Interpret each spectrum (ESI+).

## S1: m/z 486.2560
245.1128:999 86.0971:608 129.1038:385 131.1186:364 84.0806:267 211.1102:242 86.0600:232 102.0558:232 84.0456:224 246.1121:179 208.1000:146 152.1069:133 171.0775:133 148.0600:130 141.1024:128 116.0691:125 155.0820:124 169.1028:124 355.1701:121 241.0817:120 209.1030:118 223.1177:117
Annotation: Best ion formula, uncertain: C21H36N5O8+. A better scan would help confirm this. Estimated probability 0.76. Retention 1.7 min.
Annotated peaks: m/z 246.1121 C14H16NO3+; m/z 245.1128 C10H17N2O5+; m/z 241.0817 C10H13N2O5+; m/z 211.1102 C13H13N3+•; m/z 208.1000 C14H12N2+•; m/z 155.0820 C7H11N2O2+; m/z 152.1069 C9H14NO+; m/z 148.0600 C5H10NO4+; m/z 141.1024 C7H13N2O+; m/z 131.1186 C6H15N2O+; m/z 102.0558 C4H8NO2+; m/z 86.0971 C5H12N+; m/z 86.0600 C4H8NO+; m/z 84.0806 C5H10N+

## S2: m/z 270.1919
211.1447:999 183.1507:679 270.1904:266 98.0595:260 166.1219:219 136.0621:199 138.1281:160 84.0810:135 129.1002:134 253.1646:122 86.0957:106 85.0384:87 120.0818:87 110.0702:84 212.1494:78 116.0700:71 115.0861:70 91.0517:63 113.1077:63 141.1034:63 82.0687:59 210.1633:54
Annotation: [M+H]+ of C12H23N5O2; a weak lead is cyclo(L-Leu-Arg), CC(C)CC1NC(=O)C(CCCNC(=N)N)NC1=O or something close to it. Class: Carboxylic acids and derivatives. Estimated probability 0.51. Retention 1.7 min.
Chance of each structure for C12H23N5O2 [M+H]+: cyclo(L-Leu-Arg), CC(C)CC1NC(=O)C(CCCNC(=N)N)NC1=O 0.44; CCC(C)C1NC(=O)C(CCCNC(=N)N)NC1=O (in silico) 0.07; something else 0.49
Annotated peaks: m/z 270.1904 precursor; m/z 253.1646 C12H21N4O2+; m/z 211.1447 C11H19N2O2+; m/z 166.1219 C10H16NO+; m/z 138.1281 C9H16N+; m/z 136.0621 C5H6N5+; m/z 116.0700 C5H10NO2+; m/z 115.0861 C5H11N2O+; m/z 113.1077 C6H13N2+; m/z 98.0595 C5H8NO+; m/z 86.0957 C5H12N+; m/z 84.0810 C5H10N+

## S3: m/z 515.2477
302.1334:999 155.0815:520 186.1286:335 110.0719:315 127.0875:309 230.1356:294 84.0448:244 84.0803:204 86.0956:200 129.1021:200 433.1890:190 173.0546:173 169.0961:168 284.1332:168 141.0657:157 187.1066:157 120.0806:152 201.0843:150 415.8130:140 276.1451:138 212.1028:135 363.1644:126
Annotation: Best ion formula, uncertain: C21H35N6O9+. A better scan would help confirm this. Estimated probability 0.71. Retention 1.7 min.
Chance of each structure for C21H34N6O9 [M+H]+: CC(C)C(NC(=O)C(N)CC(N)=O)C(=O)N1CCCC1C(=O)NCC(=O)NC(CCC(=O)O)C(=O)O (in silico) 0.13; something else 0.87
Annotated peaks: m/z 284.1332 C10H22NO8+; m/z 212.1028 C9H14N3O3+; m/z 186.1286 C13H16N+; m/z 169.0961 C6H11N5O+•; m/z 155.0815 C7H11N2O2+; m/z 141.0657 C6H9N2O2+; m/z 129.1021 C6H13N2O+; m/z 127.0875 C6H11N2O+; m/z 120.0806 C8H10N+; m/z 110.0719 C5H8N3+; m/z 86.0956 C5H12N+; m/z 84.0803 C5H10N+; m/z 84.0448 C4H6NO+

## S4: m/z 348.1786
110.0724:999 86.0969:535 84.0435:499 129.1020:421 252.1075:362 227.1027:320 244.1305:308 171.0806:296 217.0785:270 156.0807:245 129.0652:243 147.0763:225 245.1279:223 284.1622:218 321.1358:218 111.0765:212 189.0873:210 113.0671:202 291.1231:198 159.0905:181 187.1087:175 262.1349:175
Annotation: Best ion formula, uncertain: C14H26N3O7+. A better scan would help confirm this. Estimated probability 0.62. Retention 1.7 min.
Annotated peaks: m/z 252.1075 C9H18NO7+; m/z 227.1027 C10H15N2O4+; m/z 189.0873 C7H13N2O4+; m/z 187.1087 C8H15N2O3+; m/z 171.0806 C12H11O+; m/z 156.0807 C11H10N+; m/z 147.0763 C5H11N2O3+; m/z 129.1020 C6H13N2O+; m/z 129.0652 C5H9N2O2+; m/z 86.0969 C5H12N+; m/z 84.0435 C4H6NO+

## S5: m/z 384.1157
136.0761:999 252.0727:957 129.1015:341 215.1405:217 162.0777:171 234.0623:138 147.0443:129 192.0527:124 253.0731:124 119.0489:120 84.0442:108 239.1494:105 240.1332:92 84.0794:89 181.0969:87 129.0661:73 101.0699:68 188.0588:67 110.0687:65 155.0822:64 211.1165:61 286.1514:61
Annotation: Likely S-N6-succinyladenosine, O=C(O)CC(Nc1ncnc2c1ncn2C1OC(CO)C(O)C1O)C(=O)O (C14H17N5O8, [M+H]+). Class: Purine nucleosides. Estimated probability 0.79. Retention 1.8 min.
Chance of each structure for C14H17N5O8 [M+H]+: S-N6-succinyladenosine, O=C(O)CC(Nc1ncnc2c1ncn2C1OC(CO)C(O)C1O)C(=O)O 0.79; something else 0.21
Annotated peaks: m/z 252.0727 C9H10N5O4+; m/z 240.1332 C11H18N3O3+; m/z 234.0623 C9H8N5O3+; m/z 181.0969 C9H13N2O2+; m/z 162.0777 C7H8N5+; m/z 155.0822 C7H11N2O2+; m/z 147.0443 C9H7O2+; m/z 136.0761 C8H10NO+; m/z 129.1015 C6H13N2O+; m/z 129.0661 C5H9N2O2+; m/z 119.0489 C8H7O+; m/z 84.0442 C4H6NO+

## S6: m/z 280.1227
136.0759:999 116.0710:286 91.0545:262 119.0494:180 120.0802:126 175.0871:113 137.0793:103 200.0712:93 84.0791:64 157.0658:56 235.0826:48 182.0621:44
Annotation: By mass alone: 136.0759 C8H10NO+, 116.0710 C5H10NO2+, 91.0545 C7H7+. Commonly read as 136.0759 (tyrosine immonium), 91.0545 (benzyl or tropylium), though other structures fit. Retention 1.8 min.

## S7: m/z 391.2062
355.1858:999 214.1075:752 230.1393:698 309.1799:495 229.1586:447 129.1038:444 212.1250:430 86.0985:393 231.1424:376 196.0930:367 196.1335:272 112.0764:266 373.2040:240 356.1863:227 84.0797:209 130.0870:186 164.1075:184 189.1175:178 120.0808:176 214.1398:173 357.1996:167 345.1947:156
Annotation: Likely formula C17H30N2O8 ([M+H]+, ion C17H31N2O8+). Estimated probability 0.72. Retention 1.8 min.
Annotated peaks: m/z 355.1858 C17H27N2O6+; m/z 309.1799 C16H25N2O4+; m/z 230.1393 C11H20NO4+; m/z 229.1586 C16H21O+; m/z 214.1075 C10H16NO4+; m/z 196.1335 C11H18NO2+; m/z 164.1075 C10H14NO+; m/z 130.0870 C6H12NO2+; m/z 120.0808 C8H10N+; m/z 112.0764 C6H10NO+

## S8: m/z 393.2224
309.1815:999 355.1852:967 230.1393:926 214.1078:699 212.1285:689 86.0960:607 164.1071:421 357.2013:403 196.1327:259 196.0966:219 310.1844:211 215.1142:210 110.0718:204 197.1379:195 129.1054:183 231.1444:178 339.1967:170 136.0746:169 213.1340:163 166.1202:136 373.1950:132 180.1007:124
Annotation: Likely formula C17H32N2O8 ([M+H]+, ion C17H33N2O8+). Estimated probability 0.88. Retention 1.8 min.
Annotated peaks: m/z 357.2013 C17H29N2O6+; m/z 309.1815 C16H25N2O4+; m/z 230.1393 C11H20NO4+; m/z 214.1078 C10H16NO4+; m/z 212.1285 C11H18NO3+; m/z 196.1327 C11H18NO2+; m/z 196.0966 C10H14NO3+; m/z 164.1071 C10H14NO+; m/z 86.0960 C5H12N+

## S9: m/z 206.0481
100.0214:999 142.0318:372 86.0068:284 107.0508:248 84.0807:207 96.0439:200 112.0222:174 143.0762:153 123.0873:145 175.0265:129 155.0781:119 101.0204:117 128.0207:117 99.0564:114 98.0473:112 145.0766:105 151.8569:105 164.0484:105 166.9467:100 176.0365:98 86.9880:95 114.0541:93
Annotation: Best ion formula, uncertain: C7H12NO4S+. Estimated probability 0.80. Retention 1.8 min.
Annotated peaks: m/z 176.0365 C6H10NO3S+; m/z 142.0318 C6H8NOS+; m/z 114.0541 C5H8NO2+; m/z 112.0222 C5H6NS+; m/z 100.0214 C4H6NS+; m/z 96.0439 C5H6NO+; m/z 86.0068 C3H4NS+; m/z 84.0807 C5H10N+

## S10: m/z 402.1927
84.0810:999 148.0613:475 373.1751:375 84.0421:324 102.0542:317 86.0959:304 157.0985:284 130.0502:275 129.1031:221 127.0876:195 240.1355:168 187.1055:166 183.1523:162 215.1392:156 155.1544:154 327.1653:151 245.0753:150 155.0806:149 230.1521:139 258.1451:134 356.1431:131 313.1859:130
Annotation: By mass alone: 155.1544 C9H19N2+, 130.0502 C5H8NO3+, 129.1031 C6H13N2O+, 102.0542 C4H8NO2+, 86.0959 C5H12N+, 84.0810 C5H10N+. Commonly read as 86.0959 (leucine or isoleucine immonium), 84.0810 (lysine or pipecolate immonium), though other structures fit. Retention 1.8 min.

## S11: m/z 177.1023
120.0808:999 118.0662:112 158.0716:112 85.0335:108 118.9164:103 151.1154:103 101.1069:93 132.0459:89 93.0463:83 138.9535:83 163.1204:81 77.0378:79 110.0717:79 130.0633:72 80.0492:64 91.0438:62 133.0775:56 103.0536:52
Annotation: Likely formula C10H12N2O ([M+H]+, ion C10H13N2O+). Estimated probability 0.85. Retention 1.8 min.
Annotated peaks: m/z 120.0808 C8H10N+; m/z 103.0536 C8H7+; m/z 80.0492 C5H6N+; m/z 77.0378 C6H5+

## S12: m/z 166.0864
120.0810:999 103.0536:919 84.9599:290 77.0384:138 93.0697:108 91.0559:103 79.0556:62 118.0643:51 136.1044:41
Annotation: [M+H]+ of C9H11NO2; best candidate, uncertain: Phenylalanine, NC(Cc1ccccc1)C(=O)O. Class: Carboxylic acids and derivatives. Estimated probability 0.66. Retention 1.8 min.
Chance of each structure for C9H11NO2 [M+H]+: Phenylalanine, NC(Cc1ccccc1)C(=O)O 0.66; something else 0.34
Annotated peaks: m/z 120.0810 C8H10N+; m/z 118.0643 C8H8N+; m/z 103.0536 C8H7+; m/z 93.0697 C7H9+; m/z 77.0384 C6H5+

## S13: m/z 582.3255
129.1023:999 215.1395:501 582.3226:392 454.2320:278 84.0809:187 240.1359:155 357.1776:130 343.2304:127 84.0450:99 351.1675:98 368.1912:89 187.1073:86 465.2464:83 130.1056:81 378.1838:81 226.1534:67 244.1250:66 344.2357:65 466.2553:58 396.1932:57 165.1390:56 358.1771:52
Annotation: Likely formula C26H43N7O8 ([M+H]+, ion C26H44N7O8+). Estimated probability 0.80. Retention 1.8 min.
Chance of each structure for C26H43N7O8 [M+H]+: CC(C)C(NC(=O)C1CCCN1C(=O)C(CCCCN)NC(=O)C(CCC(N)=O)NC(=O)C1CCC(=O)N1)C(=O)O (in silico) 0.14; something else 0.86
Annotated peaks: m/z 582.3226 precursor; m/z 368.1912 C16H26N5O5+; m/z 358.1771 C19H24N3O4+; m/z 357.1776 C15H25N4O6+; m/z 343.2304 C11H31N6O6+; m/z 244.1250 C5H18N5O6+; m/z 215.1395 C10H19N2O3+; m/z 187.1073 C8H15N2O3+; m/z 165.1390 C10H17N2+; m/z 129.1023 C6H13N2O+; m/z 84.0809 C5H10N+; m/z 84.0450 C4H6NO+

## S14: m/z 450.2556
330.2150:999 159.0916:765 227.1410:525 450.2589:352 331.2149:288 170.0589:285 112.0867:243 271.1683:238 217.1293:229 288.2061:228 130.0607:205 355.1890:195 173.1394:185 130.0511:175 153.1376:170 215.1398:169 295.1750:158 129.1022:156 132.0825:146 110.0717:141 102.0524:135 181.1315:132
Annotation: By mass alone: 159.0916 C10H11N2+, 112.0867 C5H10N3+. Commonly read as 159.0916 (tryptophan immonium), though other structures fit. Retention 1.8 min.

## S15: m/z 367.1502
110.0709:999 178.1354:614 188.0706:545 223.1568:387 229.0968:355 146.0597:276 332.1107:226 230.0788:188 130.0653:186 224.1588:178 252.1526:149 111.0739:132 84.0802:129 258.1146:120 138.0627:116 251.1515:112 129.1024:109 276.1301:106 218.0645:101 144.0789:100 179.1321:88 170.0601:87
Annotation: Composition C17H23N2O7+; not identified further. Estimated probability 0.98. Retention 1.9 min.
Annotated peaks: m/z 251.1515 C14H21NO3+•; m/z 230.0788 C10H14O6+•; m/z 229.0968 C13H13N2O2+; m/z 223.1568 C13H21NO2+•; m/z 188.0706 C11H10NO2+; m/z 178.1354 C12H18O+•; m/z 170.0601 C11H8NO+; m/z 146.0597 C9H8NO+; m/z 130.0653 C9H8N+; m/z 129.1024 C6H13N2O+; m/z 84.0802 C5H10N+

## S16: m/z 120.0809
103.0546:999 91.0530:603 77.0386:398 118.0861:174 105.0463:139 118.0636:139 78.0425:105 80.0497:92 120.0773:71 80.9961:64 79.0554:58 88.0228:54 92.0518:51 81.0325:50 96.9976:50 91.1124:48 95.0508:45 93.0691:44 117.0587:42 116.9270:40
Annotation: Composition C8H10N+; not identified further. A better scan would help confirm this. Estimated probability 0.98. Retention 1.9 min.
Annotated peaks: m/z 103.0546 C8H7+; m/z 93.0691 C7H9+; m/z 80.0497 C5H6N+; m/z 77.0386 C6H5+

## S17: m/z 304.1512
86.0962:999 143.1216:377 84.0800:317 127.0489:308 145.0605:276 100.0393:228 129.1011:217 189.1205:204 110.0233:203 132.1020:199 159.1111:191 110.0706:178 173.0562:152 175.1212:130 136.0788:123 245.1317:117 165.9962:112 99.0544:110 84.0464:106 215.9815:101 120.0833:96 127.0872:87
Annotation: Best ion formula, uncertain: C12H22N3O6+. Estimated probability 0.53. Retention 1.9 min.
Chance of each structure for C12H21N3O6 [M+H]+: Asp-Gly-Ile, CCC(C)C(NC(=O)CNC(=O)C(N)CC(=O)O)C(=O)O 0.15; Asp-Gly-Leu, CC(C)CC(NC(=O)CNC(=O)C(N)CC(=O)O)C(=O)O 0.09; Gly-Asp-Ile, CCC(C)C(NC(=O)C(CC(=O)O)NC(=O)CN)C(=O)O 0.05; Leu-Gly-Asp, CC(C)CC(N)C(=O)NCC(=O)NC(CC(=O)O)C(=O)O 0.04; Gly-Asp-Leu, CC(C)CC(NC(=O)C(CC(=O)O)NC(=O)CN)C(=O)O 0.03; something else 0.64
Annotated peaks: m/z 173.0562 C6H9N2O4+; m/z 145.0605 C5H9N2O3+; m/z 132.1020 C6H14NO2+; m/z 127.0872 C6H11N2O+; m/z 110.0706 C5H8N3+; m/z 110.0233 C5H4NO2+; m/z 100.0393 C4H6NO2+; m/z 99.0544 C4H7N2O+; m/z 86.0962 C5H12N+; m/z 84.0800 C5H10N+

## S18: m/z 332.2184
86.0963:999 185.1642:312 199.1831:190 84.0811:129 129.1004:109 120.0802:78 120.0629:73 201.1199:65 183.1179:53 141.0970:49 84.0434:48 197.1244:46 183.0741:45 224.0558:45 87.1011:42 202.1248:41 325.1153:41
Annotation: Likely formula C15H29N3O5 ([M+H]+, ion C15H30N3O5+). Estimated probability 0.78. Retention 1.9 min.
Chance of each structure for C15H29N3O5 [M+H]+: Ile-Val-Thr, CCC(C)C(N)C(=O)NC(C(=O)NC(C(=O)O)C(C)O)C(C)C 0.19; Leu-Val-Thr, CC(C)CC(N)C(=O)NC(C(=O)NC(C(=O)O)C(C)O)C(C)C 0.11; Ile-Leu-Ser, CCC(C)C(N)C(=O)NC(CC(C)C)C(=O)NC(CO)C(=O)O 0.08; Ile-Ile-Ser, CCC(C)C(N)C(=O)NC(C(=O)NC(CO)C(=O)O)C(C)CC 0.07; Val-Ile-Thr, CCC(C)C(NC(=O)C(N)C(C)C)C(=O)NC(C(=O)O)C(C)O 0.05; something else 0.50
Annotated peaks: m/z 185.1642 C10H21N2O+; m/z 120.0802 C8H10N+; m/z 86.0963 C5H12N+; m/z 84.0811 C5H10N+; m/z 84.0434 C4H6NO+

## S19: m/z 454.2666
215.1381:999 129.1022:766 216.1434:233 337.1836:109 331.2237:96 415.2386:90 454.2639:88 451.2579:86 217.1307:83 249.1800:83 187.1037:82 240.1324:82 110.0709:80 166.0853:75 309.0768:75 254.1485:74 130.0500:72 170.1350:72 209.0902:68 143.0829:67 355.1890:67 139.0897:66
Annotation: Likely formula C21H35N5O6 ([M+H]+, ion C21H36N5O6+). Class: Polypeptides. A better scan would help confirm this. Estimated probability 0.89. Retention 1.9 min.
Chance of each structure for C21H35N5O6 [M+H]+: CC(C)C(NC(=O)C1CCCN1C(=O)C(CCCCN)NC(=O)C1CCC(=O)N1)C(=O)O (in silico) 0.18; something else 0.82
Annotated peaks: m/z 454.2639 precursor; m/z 331.2237 C16H31N2O5+; m/z 254.1485 C12H20N3O3+; m/z 249.1800 C11H25N2O4+; m/z 215.1381 C10H19N2O3+; m/z 166.0853 C9H12NO2+; m/z 130.0500 C5H8NO3+; m/z 129.1022 C6H13N2O+; m/z 110.0709 C5H8N3+

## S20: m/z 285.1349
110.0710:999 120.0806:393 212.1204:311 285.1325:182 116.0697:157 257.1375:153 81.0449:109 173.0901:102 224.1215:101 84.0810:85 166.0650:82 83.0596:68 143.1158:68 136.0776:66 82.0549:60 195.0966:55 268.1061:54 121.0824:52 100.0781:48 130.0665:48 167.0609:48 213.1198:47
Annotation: [M+H]+ of C15H16N4O2; a weak lead is CYCLO(-HIS-PHE), O=C1NC(Cc2cnc[nH]2)C(=O)NC1Cc1ccccc1 or something close to it. Class: Carboxylic acids and derivatives. Estimated probability 0.59. Retention 1.9 min.
Chance of each structure for C15H16N4O2 [M+H]+: CYCLO(-HIS-PHE), O=C1NC(Cc2cnc[nH]2)C(=O)NC1Cc1ccccc1 0.59; something else 0.41
Annotated peaks: m/z 285.1325 precursor; m/z 167.0609 C11H7N2+; m/z 166.0650 C12H8N+; m/z 120.0806 C8H10N+; m/z 116.0697 C5H10NO2+; m/z 110.0710 C5H8N3+; m/z 84.0810 C5H10N+; m/z 83.0596 C4H7N2+; m/z 81.0449 C4H5N2+

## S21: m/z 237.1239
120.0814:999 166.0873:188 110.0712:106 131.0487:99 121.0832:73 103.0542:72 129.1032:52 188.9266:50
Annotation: Likely formula C12H16N2O3 ([M+H]+, ion C12H17N2O3+). Class: Carboxylic acids and derivatives. A better scan would help confirm this. Estimated probability 0.90. Retention 1.9 min.
Chance of each structure for C12H16N2O3 [M+H]+: Ala-phe, CC(N)C(=O)NC(Cc1ccccc1)C(=O)O 0.15; something else 0.85
Annotated peaks: m/z 131.0487 C9H7O+; m/z 120.0814 C8H10N+; m/z 103.0542 C8H7+

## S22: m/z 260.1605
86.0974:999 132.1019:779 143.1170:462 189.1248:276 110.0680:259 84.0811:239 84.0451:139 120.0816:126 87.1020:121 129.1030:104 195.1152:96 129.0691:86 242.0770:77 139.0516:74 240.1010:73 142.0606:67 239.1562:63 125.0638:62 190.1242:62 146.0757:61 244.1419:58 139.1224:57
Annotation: Likely formula C11H21N3O4 ([M+H]+, ion C11H22N3O4+). Class: Carboxylic acids and derivatives. Estimated probability 0.84. Retention 1.9 min.
Chance of each structure for C11H21N3O4 [M+H]+: Gly-Ala-Ile, CCC(C)C(NC(=O)C(C)NC(=O)CN)C(=O)O 0.15; Ala-Gly-Ile, CCC(C)C(NC(=O)CNC(=O)C(C)N)C(=O)O 0.09; Gly-Ile-Ala, CCC(C)C(NC(=O)CN)C(=O)NC(C)C(=O)O 0.07; something else 0.69
Annotated peaks: m/z 143.1170 C7H15N2O+; m/z 142.0606 C5H8N3O2+; m/z 139.1224 C8H15N2+; m/z 132.1019 C6H14NO2+; m/z 129.1030 C6H13N2O+; m/z 129.0691 C10H9+; m/z 120.0816 C8H10N+; m/z 86.0974 C5H12N+; m/z 84.0811 C5H10N+; m/z 84.0451 C4H6NO+

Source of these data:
Species: Bacteroides fragilis
Mass spectrometer: maXis
Method: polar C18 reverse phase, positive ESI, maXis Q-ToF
Time: 72 h anaerobic incubation
Medium: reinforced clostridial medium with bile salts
Strain: Bacteroides fragilis CL07T12C05
Material: bacterial culture
Extract: methanol
Project: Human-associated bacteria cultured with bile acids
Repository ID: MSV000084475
